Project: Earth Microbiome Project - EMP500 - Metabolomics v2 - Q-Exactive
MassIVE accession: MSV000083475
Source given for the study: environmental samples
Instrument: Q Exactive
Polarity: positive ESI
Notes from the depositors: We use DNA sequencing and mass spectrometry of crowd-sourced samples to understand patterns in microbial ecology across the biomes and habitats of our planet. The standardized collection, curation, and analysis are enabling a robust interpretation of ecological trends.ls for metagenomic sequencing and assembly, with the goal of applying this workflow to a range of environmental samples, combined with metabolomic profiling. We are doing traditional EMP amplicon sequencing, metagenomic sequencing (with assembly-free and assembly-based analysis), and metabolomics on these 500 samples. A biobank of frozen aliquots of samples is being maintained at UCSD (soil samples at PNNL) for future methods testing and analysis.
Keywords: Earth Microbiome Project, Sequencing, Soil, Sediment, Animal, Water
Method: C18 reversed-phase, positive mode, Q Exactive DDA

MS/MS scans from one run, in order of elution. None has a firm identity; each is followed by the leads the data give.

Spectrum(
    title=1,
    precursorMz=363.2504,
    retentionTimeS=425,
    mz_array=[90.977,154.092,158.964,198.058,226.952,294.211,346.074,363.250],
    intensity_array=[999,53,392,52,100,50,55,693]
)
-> Composition C20H36NaO4+; not identified further. Some main peaks are unassigned, so the spectrum may be mixed.

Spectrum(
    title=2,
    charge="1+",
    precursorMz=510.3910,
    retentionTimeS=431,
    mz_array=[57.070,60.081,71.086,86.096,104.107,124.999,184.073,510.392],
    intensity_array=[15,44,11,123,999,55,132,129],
    annotation=["","C3H10N+","","C5H12N+","C5H14NO+","C2H6O4P+","C5H15NO4P+","C26H57NO6P+ (precursor)"]
)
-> Likely formula C26H56NO6P ([M+H]+, ion C26H57NO6P+). Likely class: Glycerophospholipids.

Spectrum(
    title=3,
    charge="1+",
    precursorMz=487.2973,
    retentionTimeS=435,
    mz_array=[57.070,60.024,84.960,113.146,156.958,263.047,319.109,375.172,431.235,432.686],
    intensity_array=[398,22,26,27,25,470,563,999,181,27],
    annotation=["C4H9+","","","","","C13H12O4P+","C17H20O4P+","C21H28O4P+","C25H36O4P+",""]
)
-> Tentatively CC(C)(C)c1cc2c(c(C(C)(C)C)c1)OP(=O)(O)Oc1c(cc(C(C)(C)C)cc1C(C)(C)C)C2 (C29H43O4P, [M+H]+). Likely class: Organic phosphoric acids and derivatives.
Possible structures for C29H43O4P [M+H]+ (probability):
- CC(C)(C)c1cc2c(c(C(C)(C)C)c1)OP(=O)(O)Oc1c(cc(C(C)(C)C)cc1C(C)(C)C)C2, p=0.53
- CC(C)(C)c1ccc2c(C(C)(C)C)c1Cc1c(C(C)(C)C)ccc(c1C(C)(C)C)OP(=O)(O)O2, p=0.04
- COP1(=O)Oc2c(cc(C(C)(C)C)cc2C(C)(C)C)-c2cc(C(C)(C)C)cc(C(C)(C)C)c2O1, p=0.04
- CC(C)(C)c1cc2c(c(C(C)(C)C)c1)Cc1c(cc(C(C)(C)C)cc1C(C)(C)C)OP(=O)(O)O2, p=0.04
- not listed, p=0.35

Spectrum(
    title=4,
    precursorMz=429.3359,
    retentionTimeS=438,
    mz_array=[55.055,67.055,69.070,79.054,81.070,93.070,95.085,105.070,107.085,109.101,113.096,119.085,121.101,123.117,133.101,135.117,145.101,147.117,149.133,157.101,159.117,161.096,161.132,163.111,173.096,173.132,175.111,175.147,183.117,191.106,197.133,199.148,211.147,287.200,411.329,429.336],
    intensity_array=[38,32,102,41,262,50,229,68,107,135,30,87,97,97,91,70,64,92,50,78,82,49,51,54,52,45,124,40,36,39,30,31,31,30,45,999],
    annotation=["C4H7+","C5H7+","C5H9+","C6H7+","C6H9+","C7H9+","C7H11+","C8H9+","C8H11+","C8H13+","C7H13O+","C9H11+","C9H13+","C9H15+","C10H13+","C10H15+","C11H13+","C11H15+","C11H17+","C12H13+","C12H15+","C11H13O+","C12H17+","C11H15O+","C12H13O+","C13H17+","C12H15O+","C13H19+","C14H15+","C12H15O2+","C15H17+","C15H19+","C16H19+","C19H27O2+","","C28H45O3+ (precursor)"]
)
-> Composition C28H45O3+; not identified further. This scan alone may not settle the call.

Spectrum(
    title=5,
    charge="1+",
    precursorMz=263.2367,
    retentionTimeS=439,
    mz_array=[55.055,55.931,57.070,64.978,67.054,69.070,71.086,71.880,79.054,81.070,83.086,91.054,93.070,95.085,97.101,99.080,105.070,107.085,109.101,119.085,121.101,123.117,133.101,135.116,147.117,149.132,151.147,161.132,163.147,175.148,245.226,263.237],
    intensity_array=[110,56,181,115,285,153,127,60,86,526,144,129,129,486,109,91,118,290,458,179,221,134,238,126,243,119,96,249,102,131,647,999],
    annotation=["C4H7+","","C4H9+","","C5H7+","C5H9+","C5H11+","","C6H7+","C6H9+","C6H11+","C7H7+","C7H9+","C7H11+","C7H13+","C6H11O+","C8H9+","C8H11+","C8H13+","C9H11+","C9H13+","C9H15+","C10H13+","C10H15+","C11H15+","C11H17+","","C12H17+","C12H19+","C13H19+","C18H29+","C18H31O+ (precursor)"]
)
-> Composition C18H31O+; not identified further. Likely class: Fatty Acyls.

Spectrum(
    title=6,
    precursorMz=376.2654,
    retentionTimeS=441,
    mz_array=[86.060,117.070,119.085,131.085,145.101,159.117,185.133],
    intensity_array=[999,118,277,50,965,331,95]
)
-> Small ions: 159.117 C12H15+, 145.101 C11H13+, 119.085 C9H11+, 117.070 C9H9+, 86.060 C4H8NO+. No formula scored well. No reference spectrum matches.

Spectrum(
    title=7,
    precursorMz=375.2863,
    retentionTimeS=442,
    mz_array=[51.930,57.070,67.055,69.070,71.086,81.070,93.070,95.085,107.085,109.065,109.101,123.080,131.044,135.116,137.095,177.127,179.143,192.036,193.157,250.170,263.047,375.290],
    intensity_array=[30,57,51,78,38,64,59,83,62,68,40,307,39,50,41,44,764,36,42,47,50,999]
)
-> Small ions: 123.080 C8H11O+, 109.101 C8H13+, 109.065 C7H9O+, 107.085 C8H11+, 95.085 C7H11+, 93.070 C7H9+, 81.070 C6H9+, 69.070 C5H9+, 67.055 C5H7+, 57.070 C4H9+. No formula scored well. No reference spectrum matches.

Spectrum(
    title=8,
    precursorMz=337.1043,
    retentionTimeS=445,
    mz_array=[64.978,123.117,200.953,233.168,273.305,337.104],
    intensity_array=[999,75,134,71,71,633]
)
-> Tentative composition C18H18NaO5+. This scan alone may not settle the call. Some main peaks are unassigned, so the spectrum may be mixed.

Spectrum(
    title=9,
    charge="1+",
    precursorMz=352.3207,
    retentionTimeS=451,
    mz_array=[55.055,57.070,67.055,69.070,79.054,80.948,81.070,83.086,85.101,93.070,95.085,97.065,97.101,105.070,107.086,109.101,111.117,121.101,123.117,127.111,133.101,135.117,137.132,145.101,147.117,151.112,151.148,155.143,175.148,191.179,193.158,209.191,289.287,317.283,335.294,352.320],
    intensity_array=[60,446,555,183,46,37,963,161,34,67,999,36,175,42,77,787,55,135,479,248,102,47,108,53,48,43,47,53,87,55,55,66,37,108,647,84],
    annotation=["C4H7+","C4H9+","C5H7+","C5H9+","C6H7+","","C6H9+","C6H11+","","C7H9+","C7H11+","","C7H13+","C8H9+","C8H11+","C8H13+","C8H15+","C9H13+","C9H15+","C8H15O+","C10H13+","C10H15+","C10H17+","C11H13+","C11H15+","C10H15O+","C11H19+","C10H19O+","C13H19+","C14H23+","C13H21O+","","","C22H37O+","C22H39O2+","C22H42NO2+ (precursor)"]
)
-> Tentatively the lipid FA 22:3 (C22H38O2, [M+NH4]+).

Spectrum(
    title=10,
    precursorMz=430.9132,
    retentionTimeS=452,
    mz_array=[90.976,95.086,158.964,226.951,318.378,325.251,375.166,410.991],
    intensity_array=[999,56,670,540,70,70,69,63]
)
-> Reads as salt cluster ion (C6H6O12Na7+).

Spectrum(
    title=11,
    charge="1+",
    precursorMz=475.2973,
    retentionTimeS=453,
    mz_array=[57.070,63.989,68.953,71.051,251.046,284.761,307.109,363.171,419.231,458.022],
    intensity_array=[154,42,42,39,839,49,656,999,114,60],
    annotation=["C4H9+","","","","C12H12O4P+","","C16H20O4P+","C20H28O4P+","",""]
)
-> Tentatively bis(2,4-ditert-butylphenyl) hydrogen phosphate, CC(C)(C)c1ccc(OP(=O)(O)Oc2ccc(C(C)(C)C)cc2C(C)(C)C)c(C(C)(C)C)c1 (C28H43O4P, [M+H]+). Likely class: Organic phosphoric acids and derivatives.
Possible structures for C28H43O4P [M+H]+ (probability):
- bis(2,4-ditert-butylphenyl) hydrogen phosphate, CC(C)(C)c1ccc(OP(=O)(O)Oc2ccc(C(C)(C)C)cc2C(C)(C)C)c(C(C)(C)C)c1, p=0.58
- not listed, p=0.42

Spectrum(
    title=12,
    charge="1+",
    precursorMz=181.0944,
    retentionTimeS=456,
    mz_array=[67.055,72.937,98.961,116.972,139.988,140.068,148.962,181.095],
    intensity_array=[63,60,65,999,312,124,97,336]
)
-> Tentative composition C7H14N2NaO2+. Some main peaks are unassigned, so the spectrum may be mixed.

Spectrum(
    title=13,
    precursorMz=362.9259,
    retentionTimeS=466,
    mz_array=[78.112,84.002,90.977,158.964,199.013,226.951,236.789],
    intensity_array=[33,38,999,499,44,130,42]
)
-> Reads as salt cluster ion (C5H5O10Na6+).

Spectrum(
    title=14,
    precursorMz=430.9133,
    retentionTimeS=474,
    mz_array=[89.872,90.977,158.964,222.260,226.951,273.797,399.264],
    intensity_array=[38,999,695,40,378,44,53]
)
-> Reads as salt cluster ion (C6H6O12Na7+).

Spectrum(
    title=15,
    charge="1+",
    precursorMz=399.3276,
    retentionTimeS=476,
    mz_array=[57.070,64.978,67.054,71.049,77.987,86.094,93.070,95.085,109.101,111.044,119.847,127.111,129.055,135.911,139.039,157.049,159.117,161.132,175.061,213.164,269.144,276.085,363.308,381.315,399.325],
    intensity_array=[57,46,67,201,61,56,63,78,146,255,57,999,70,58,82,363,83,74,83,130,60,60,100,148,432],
    annotation=["C4H9+","","C5H7+","C4H7O+","","","C7H9+","C7H11+","C8H13+","C6H7O2+","","C8H15O+","","","","","C12H15+","C12H17+","","C16H21+","","","","C27H41O+","C27H43O2+ (precursor)"]
)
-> Tentative composition C27H43O2+.
Possible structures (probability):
- Secalciferol, C=C1CCC(O)CC1=CC=C1CCCC2(C)C1CCC2C(C)CCC(O)C(C)(C)O as [M+H-H2O]+, p=0.10
- CC(C)C(=O)CCC(C)C1CCC2C3CCC4CC(=O)C=CC4(C)C3CCC12C as [M+H]+, p=0.08
- CC(C=CCC(C)(C)O)C1CCC2C3=CC=C4CC(O)CCC4(C)C3CCC21C as [M+H]+, p=0.04
- not listed, p=0.78

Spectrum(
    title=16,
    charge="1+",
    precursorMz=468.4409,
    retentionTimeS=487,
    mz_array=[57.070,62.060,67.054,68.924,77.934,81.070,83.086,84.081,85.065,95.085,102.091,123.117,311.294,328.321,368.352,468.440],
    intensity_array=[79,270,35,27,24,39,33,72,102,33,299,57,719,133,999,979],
    annotation=["C4H9+","C2H8NO+","","","","","","C5H10N+","C5H9O+","","C5H12NO+","C9H15+","C20H39O2+","C20H42NO2+","C23H46NO2+","C29H58NO3+ (precursor)"]
)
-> Likely CCCCCCCCCCCCCCCCCC(=O)OCCN1C(C)(C)CC(O)CC1(C)C or a close isomer (C29H57NO3, [M+H]+). Likely class: Fatty Acyls.
Possible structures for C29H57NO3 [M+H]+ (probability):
- CCCCCCCCCCCCCCCCCC(=O)OCCN1C(C)(C)CC(O)CC1(C)C, p=0.72
- not listed, p=0.28
